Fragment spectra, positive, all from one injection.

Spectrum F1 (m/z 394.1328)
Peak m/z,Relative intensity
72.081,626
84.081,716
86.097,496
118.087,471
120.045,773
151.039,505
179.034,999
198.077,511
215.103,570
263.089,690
Candidate ion formulas, none certain: C13H25NNaO11+ 0.22; C19H24NO6S+ 0.17. Low-mass fragments fit 118.087 C5H12NO2+, 86.097 C5H12N+, 84.081 C5H10N+, 72.081 C4H10N+. Retention 28 s.

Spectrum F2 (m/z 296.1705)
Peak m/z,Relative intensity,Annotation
59.050,135,C3H7O+
85.028,428,C4H5O2+
87.044,281,C4H7O2+
97.028,475,C5H5O2+
101.060,392,C5H9O2+
113.060,519,C6H9O2+
143.070,999,C7H11O3+
161.081,142,C7H13O4+
166.072,119,
185.081,262,C9H13O4+
C12H26NO7+; most likely C12H22O7 as [M+NH4]+. No structure assigned. Retention 29 s.

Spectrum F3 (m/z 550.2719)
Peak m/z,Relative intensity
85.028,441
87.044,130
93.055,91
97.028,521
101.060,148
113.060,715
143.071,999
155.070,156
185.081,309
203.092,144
Low-mass fragments fit 155.070 C8H11O3+, 143.071 C7H11O3+, 113.060 C6H9O2+, 101.060 C5H9O2+, 97.028 C5H5O2+, 93.055 C3H9O3+, 87.044 C4H7O2+, 85.028 C4H5O2+. Retention 29 s.

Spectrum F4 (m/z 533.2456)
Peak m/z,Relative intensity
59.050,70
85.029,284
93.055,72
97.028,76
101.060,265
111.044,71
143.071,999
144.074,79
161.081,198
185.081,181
Candidate ion formulas, none certain: C22H37N4O11+ 0.48. Low-mass fragments fit 143.071 C7H11O3+, 111.044 C6H7O2+, 101.060 C5H9O2+, 97.028 C5H5O2+, 93.055 C3H9O3+, 85.029 C4H5O2+, 59.050 C3H7O+. Retention 33 s.

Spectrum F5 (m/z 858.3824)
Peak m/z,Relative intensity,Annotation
85.028,340,C4H5O2+
97.028,559,C5H5O2+
113.060,379,C6H9O2+
127.039,124,C6H7O3+
143.071,999,C7H11O3+
144.074,71,
155.070,120,C8H11O3+
185.081,238,C9H13O4+
203.092,311,C9H15O5+
221.102,132,C9H17O6+
Tentative composition C33H64NO24+. Retention 33 s.

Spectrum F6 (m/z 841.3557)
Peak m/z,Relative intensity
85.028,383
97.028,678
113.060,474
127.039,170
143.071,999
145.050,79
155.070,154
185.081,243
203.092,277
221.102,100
Low-mass fragments fit 155.070 C8H11O3+, 145.050 C6H9O4+, 143.071 C7H11O3+, 127.039 C6H7O3+, 113.060 C6H9O2+, 97.028 C5H5O2+, 85.028 C4H5O2+. Retention 34 s.

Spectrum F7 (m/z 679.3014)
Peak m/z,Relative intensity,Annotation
59.050,114,C3H7O+
85.029,516,C4H5O2+
97.029,723,C5H5O2+
99.044,105,C5H7O2+
113.060,442,C6H9O2+
127.039,130,C6H7O3+
143.071,999,C7H11O3+
155.070,190,C8H11O3+
185.081,389,C9H13O4+
203.092,229,C9H15O5+
Tentative composition C27H51O19+. Another ion of the same compound would help confirm this. Retention 39 s.

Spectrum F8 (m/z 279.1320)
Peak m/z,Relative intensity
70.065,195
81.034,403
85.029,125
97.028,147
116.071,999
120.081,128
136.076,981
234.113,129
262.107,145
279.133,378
Neutral losses: NH3 to 262.107. Low-mass fragments fit 136.076 C8H10NO+, 120.081 C8H10N+, 116.071 C5H10NO2+, 97.028 C5H5O2+, 85.029 C4H5O2+, 81.034 C5H5O+, 70.065 C4H8N+. Retention 42 s.

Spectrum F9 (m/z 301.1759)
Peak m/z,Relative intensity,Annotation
72.081,125,C4H10N+
84.081,138,C5H10N+
86.097,306,C5H12N+
184.108,195,
185.165,152,C10H21N2O+
211.108,234,C10H15N2O3+ (C4H10O2 lost)
258.113,101,
283.129,307,
284.092,146,
301.176,999,precursor
Composition C14H25N2O5+; not identified further. Likely class: Carboxylic acids and derivatives. A better scan would help confirm this. Retention 43 s.

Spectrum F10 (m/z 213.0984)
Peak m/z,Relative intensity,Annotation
70.065,216,C4H8N+
72.081,108,C4H10N+
126.055,122,C6H8NO2+ (C2H5N3O lost)
167.071,145,
168.066,262,
170.080,268,C6H10N4O2+•
185.104,999,C7H13N4O2+ (CO lost)
186.107,86,
196.061,106,
196.097,171,
C8H13N4O3+; most likely C8H12N4O3 as [M+H]+. No structure assigned. A better scan would help confirm this. Retention 45 s.
Candidates for C8H12N4O3 [M+H]+, with the chance of each: CN(C=O)c1c(N)n(C)c(=O)n(C)c1=O, p=38% | something else, p=62%

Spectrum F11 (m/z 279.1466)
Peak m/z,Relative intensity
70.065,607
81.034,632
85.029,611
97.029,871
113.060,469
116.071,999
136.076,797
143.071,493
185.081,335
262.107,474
Low-mass fragments fit 143.071 C7H11O3+, 136.076 C8H10NO+, 116.071 C5H10NO2+, 113.060 C6H9O2+, 85.029 C4H5O2+, 81.034 C5H5O+, 70.065 C4H8N+. Retention 48 s.

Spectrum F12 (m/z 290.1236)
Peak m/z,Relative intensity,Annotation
70.065,36,
81.034,999,C5H5O+
82.037,49,
84.081,51,
86.096,50,
111.044,76,C6H7O2+
126.092,64,
131.082,36,
237.160,67,
275.115,78,
Tentative composition C12H20NO7+. Retention 52 s.

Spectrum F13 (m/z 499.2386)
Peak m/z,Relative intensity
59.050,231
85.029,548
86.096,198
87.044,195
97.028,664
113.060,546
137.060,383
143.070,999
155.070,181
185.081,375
Low-mass fragments fit 155.070 C8H11O3+, 143.070 C7H11O3+, 113.060 C6H9O2+, 97.028 C5H5O2+, 87.044 C4H7O2+, 86.096 C5H12N+, 85.029 C4H5O2+, 59.050 C3H7O+. Retention 56 s.

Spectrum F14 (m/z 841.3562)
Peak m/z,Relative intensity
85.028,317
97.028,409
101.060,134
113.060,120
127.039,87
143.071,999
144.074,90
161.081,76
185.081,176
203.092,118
Low-mass fragments fit 143.071 C7H11O3+, 127.039 C6H7O3+, 113.060 C6H9O2+, 101.060 C5H9O2+, 97.028 C5H5O2+, 85.028 C4H5O2+. Retention 57 s.

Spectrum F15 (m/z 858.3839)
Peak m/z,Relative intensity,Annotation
85.029,353,C4H5O2+
97.029,309,C5H5O2+
101.060,137,C5H9O2+
113.060,77,C6H9O2+
143.071,999,C7H11O3+
144.074,91,
161.081,106,C7H13O4+
185.081,161,C9H13O4+
203.092,132,C9H15O5+
221.102,55,C9H17O6+
Tentative composition C33H64NO24+. Retention 57 s.

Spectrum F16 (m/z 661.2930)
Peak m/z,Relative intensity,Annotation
59.050,142,C3H7O+
85.028,489,C4H5O2+
97.028,665,C5H5O2+
101.060,164,C5H9O2+
113.060,359,C6H9O2+
127.039,116,C6H7O3+
143.071,999,C7H11O3+
155.070,109,C8H11O3+
185.081,305,C9H13O4+
203.092,131,C9H15O5+
Tentative composition C27H49O18+. Retention 58 s.

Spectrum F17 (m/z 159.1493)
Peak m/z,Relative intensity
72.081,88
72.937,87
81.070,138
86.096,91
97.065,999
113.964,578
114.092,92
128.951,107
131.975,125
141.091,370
C8H19N2O+; most likely C8H18N2O as [M+H]+. No structure assigned. Some main peaks are unassigned, so the spectrum may be mixed. Retention 66 s.

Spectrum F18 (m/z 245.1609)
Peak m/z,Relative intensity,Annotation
71.049,73,C4H7O+
84.081,55,C5H10N+
86.096,101,C5H12N+
88.076,66,C4H10NO+
109.065,58,C7H9O+
114.066,999,C4H8N3O+
129.066,84,C5H9N2O2+
132.102,60,C6H14NO2+
199.108,371,C9H15N2O3+ (CH6N2 lost)
245.161,177,precursor
C10H21N4O3+; most likely C10H20N4O3 as [M+H]+. No structure assigned. Likely class: Carboxylic acids and derivatives. Retention 73 s.
Candidates for C10H20N4O3 [M+H]+, with the chance of each: CCC(C)C(NC(=O)CN(C)C(=N)N)C(=O)O, p=6% | CC(C)CC(NC(=O)CN(C)C(=N)N)C(=O)O, p=5% | something else, p=89%

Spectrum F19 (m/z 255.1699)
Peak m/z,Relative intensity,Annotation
62.060,884,C2H8NO+
70.065,438,C4H8N+
89.060,772,
133.086,521,
164.070,444,
167.086,904,
210.113,999,C11H16NO3+ (C2H7N lost)
227.176,478,C12H23N2O2+ (CO lost)
239.149,490,
255.170,583,precursor
Tentative composition C13H23N2O3+. A better scan would help confirm this. Retention 74 s.

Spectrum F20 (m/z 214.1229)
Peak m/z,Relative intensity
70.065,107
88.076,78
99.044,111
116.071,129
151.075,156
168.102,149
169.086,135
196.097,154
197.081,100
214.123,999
Tentative composition C14H16NO+. Another ion of the same compound would help confirm this. Retention 75 s.

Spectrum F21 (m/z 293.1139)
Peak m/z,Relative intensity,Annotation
70.065,411,C4H8N+
84.045,455,C4H6NO+
114.055,512,C5H8NO2+
120.081,605,C8H10N+
136.076,516,C8H10NO+
166.086,475,C9H12NO2+
167.082,999,C8H11N2O2+
182.082,433,C9H12NO3+
247.108,390,C13H15N2O3+ (CH2O2 lost)
248.092,392,C13H14NO4+ (CH3NO lost)
C14H17N2O5+; most likely C14H16N2O5 as [M+H]+. No structure assigned. Likely class: Carboxylic acids and derivatives. Retention 75 s.

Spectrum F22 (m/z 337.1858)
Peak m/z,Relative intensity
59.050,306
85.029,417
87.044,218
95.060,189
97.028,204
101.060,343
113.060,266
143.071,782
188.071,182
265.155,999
Candidate ion formulas, none certain: C16H25N4O4+ 0.58. Top candidate: [M+H]+ of C16H24N4O4. Under C16H25N4O4+: fragments: 265.155 C14H21N2O3+, 188.071 C11H10NO2+, 143.071 C7H11O3+, 113.060 C6H9O2+, 101.060 C5H9O2+, 97.028 C5H5O2+, 95.060 C5H7N2+, 87.044 C4H7O2+, 85.029 C4H5O2+, 59.050 C3H7O+. Retention 83 s.

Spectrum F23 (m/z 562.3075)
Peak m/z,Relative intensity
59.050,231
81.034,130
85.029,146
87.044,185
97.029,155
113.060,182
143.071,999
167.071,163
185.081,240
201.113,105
Candidate ion formulas, none certain: C23H48NO14+ 0.52. Top candidate: [M+NH4]+ of C23H44O14. Under C23H48NO14+: fragment formulas: 201.113 C10H17O4+, 185.081 C9H13O4+, 167.071 C9H11O3+, 143.071 C7H11O3+, 113.060 C6H9O2+, 97.029 C5H5O2+, 87.044 C4H7O2+, 85.029 C4H5O2+, 81.034 C5H5O+, 59.050 C3H7O+. Retention 95 s.

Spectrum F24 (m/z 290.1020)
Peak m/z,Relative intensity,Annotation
70.065,253,C4H8N+
116.071,93,C5H10NO2+
144.139,167,
198.056,102,C12H8NO2+ (C3H8O3 lost)
236.091,169,C12H14NO4+ (C3H2O lost)
245.081,103,C14H13O4+ (CH3NO lost)
272.092,107,C15H14NO4+ (H2O lost)
272.128,102,
273.123,94,
290.102,999,precursor
Tentative composition C15H16NO5+. Retention 96 s.

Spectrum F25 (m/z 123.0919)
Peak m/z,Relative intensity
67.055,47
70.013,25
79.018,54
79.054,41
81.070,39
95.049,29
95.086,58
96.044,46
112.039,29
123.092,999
Tentative composition C7H11N2+. This spectrum alone may not be enough to confirm it. Retention 103 s.

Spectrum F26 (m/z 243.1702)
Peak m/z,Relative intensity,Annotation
84.081,999,C5H10N+
99.044,86,C5H7O2+
114.055,117,C5H8NO2+
131.049,147,C9H7O+
139.076,100,C8H11O2+
149.060,139,
180.102,83,C10H14NO2+ (C2H9NO lost)
197.081,79,
225.076,83,
243.170,329,precursor
Tentative composition C12H23N2O3+. Likely class: Carboxylic acids and derivatives. Retention 117 s.

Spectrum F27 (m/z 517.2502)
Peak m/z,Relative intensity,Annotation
59.050,999,C3H7O+
85.028,433,C4H5O2+
97.029,546,C5H5O2+
101.060,220,C5H9O2+
113.060,189,C6H9O2+
117.091,274,C6H13O2+
143.071,886,C7H11O3+
155.071,179,C8H11O3+
185.081,243,C9H13O4+
243.122,155,C12H19O5+
Tentative composition C21H41O14+. Another ion of the same compound would help confirm this. Retention 118 s.

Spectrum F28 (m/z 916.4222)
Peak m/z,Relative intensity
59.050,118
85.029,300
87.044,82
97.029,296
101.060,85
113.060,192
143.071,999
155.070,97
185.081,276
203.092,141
Low-mass fragments fit 155.070 C8H11O3+, 143.071 C7H11O3+, 113.060 C6H9O2+, 101.060 C5H9O2+, 97.029 C5H5O2+, 87.044 C4H7O2+, 85.029 C4H5O2+, 59.050 C3H7O+. Retention 125 s.

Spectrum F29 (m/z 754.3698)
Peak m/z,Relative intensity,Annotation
59.050,266,C3H7O+
85.029,447,C4H5O2+
87.044,147,C4H7O2+
97.029,380,C5H5O2+
101.060,225,C5H9O2+
113.060,330,C6H9O2+
143.071,999,C7H11O3+
155.070,164,C8H11O3+
161.081,139,C7H13O4+
185.081,505,C9H13O4+
Tentative composition C30H60NO20+. Another ion of the same compound would help confirm this. Retention 128 s.

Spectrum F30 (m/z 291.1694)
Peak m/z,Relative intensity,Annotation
70.065,127,C4H8N+
80.050,60,C5H6N+
84.081,798,C5H10N+
91.054,62,C7H7+
114.055,59,C5H8NO2+
116.071,193,C5H10NO2+
139.039,63,C7H7O3+
245.165,999,C15H21N2O+ (CH2O2 lost)
246.168,173,
291.170,567,precursor
C16H23N2O3+; most likely C16H22N2O3 as [M+H]+. No structure assigned. Retention 130 s.
Candidates for C16H22N2O3 [M+H]+, with the chance of each: O=C(O)C(CCc1ccccc1)NC1CCCCNC1=O (in silico), p=15% | something else, p=85%

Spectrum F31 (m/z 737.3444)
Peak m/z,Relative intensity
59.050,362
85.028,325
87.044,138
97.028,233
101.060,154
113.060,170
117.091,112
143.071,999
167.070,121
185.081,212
Candidate ion formulas, none certain: C30H57O20+ 0.58; C31H53N4O16+ 0.21; C41H54O10P+ 0.15. Top candidate: [M+H]+ of C30H56O20. Under C30H57O20+: fragments: 185.081 C9H13O4+, 167.070 C9H11O3+, 143.071 C7H11O3+, 117.091 C6H13O2+, 113.060 C6H9O2+, 101.060 C5H9O2+, 97.028 C5H5O2+, 87.044 C4H7O2+, 85.028 C4H5O2+, 59.050 C3H7O+. Retention 135 s.

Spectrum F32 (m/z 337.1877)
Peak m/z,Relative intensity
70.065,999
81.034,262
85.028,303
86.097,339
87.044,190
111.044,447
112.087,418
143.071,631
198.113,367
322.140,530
Low-mass fragments fit 143.071 C7H11O3+, 112.087 C5H10N3+, 111.044 C6H7O2+, 87.044 C4H7O2+, 86.097 C5H12N+, 85.028 C4H5O2+, 81.034 C5H5O+, 70.065 C4H8N+. Retention 136 s.

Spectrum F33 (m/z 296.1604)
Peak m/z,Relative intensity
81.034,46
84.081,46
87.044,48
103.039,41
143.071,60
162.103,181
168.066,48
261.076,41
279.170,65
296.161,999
Low-mass fragments fit 168.066 C8H10NO3+, 162.103 C9H12N3+, 143.071 C7H11O3+, 103.039 C4H7O3+, 87.044 C4H7O2+, 84.081 C5H10N+, 81.034 C5H5O+. Retention 138 s.

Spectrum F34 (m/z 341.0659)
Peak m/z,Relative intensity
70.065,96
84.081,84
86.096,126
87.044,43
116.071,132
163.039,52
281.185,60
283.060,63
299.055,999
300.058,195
Candidate ion formulas, none certain: C10H17N2O9S+ 0.16. Neutral losses: C2H2O to 299.055. Low-mass fragments fit 116.071 C5H10NO2+, 86.096 C5H12N+, 84.081 C5H10N+, 70.065 C4H8N+. Retention 140 s.

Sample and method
Organism: Homo sapiens
MS platform: Q Exactive
Study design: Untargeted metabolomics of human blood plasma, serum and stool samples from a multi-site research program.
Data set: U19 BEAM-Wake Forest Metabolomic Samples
